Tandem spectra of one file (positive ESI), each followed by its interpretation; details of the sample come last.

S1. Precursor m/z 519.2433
strong (>30%): 187.0966 [C9H15O4+]
medium (5-30%): 373.1860 [C18H29O8+] 169.0861 [C9H13O3+] 129.0547 [C6H9O3+] 111.0441 [C6H7O2+] 101.0598 [C5H9O2+]
weak (<5%): 245.1390 227.1279 147.0652 [C6H11O4+] 83.0493 [C5H7O+]
Tentative composition C24H39O12+. Estimated probability 0.80. It comes off at 8.2 min.

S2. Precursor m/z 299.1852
strong (>30%): 282.1850 281.1745 [C16H25O4+ (H2O lost)] 137.0598 [C8H9O2+]
medium (5-30%): 263.1639 [C16H23O3+ (2 H2O lost)] 235.1698 [C15H23O2+ (CH2O2 + H2O lost)] 217.1588 [C15H21O+ (CH6O4 lost)] 189.1640 [C14H21+] 188.0073 161.0961 [C11H13O+] 156.9890 133.1012 [C10H13+] 121.1012 [C9H13+] 111.0441 [C6H7O2+] 81.0701 [C6H9+]
Ion C16H27O5+, likely [M+H]+ of C16H26O5; structure open. Estimated probability 0.84. It comes off at 8.2 min.

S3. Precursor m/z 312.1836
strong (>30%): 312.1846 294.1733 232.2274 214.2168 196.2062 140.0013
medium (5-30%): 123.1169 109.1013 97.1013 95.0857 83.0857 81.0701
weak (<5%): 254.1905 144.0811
Losses from the precursor: H2O to 294.1733, SO3 to 232.2274. Formula candidates: C13H30NO5S+, score 0.80. The first would be C13H29NO5S as [M+H]+. Assuming C13H30NO5S+: peaks explained: 294.1733 C13H28NO4S+, 232.2274 C13H30NO2+, 214.2168 C13H28NO+, 144.0811 C10H10N+, 140.0013 C2H6NO4S+, 123.1169 C9H15+, 109.1013 C8H13+, 97.1013 C7H13+, 95.0857 C7H11+, 83.0857 C6H11+, 81.0701 C6H9+. It comes off at 7.9 min.

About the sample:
Source given for the study: environmental samples
Mass spectrometer: Q Exactive
Preparation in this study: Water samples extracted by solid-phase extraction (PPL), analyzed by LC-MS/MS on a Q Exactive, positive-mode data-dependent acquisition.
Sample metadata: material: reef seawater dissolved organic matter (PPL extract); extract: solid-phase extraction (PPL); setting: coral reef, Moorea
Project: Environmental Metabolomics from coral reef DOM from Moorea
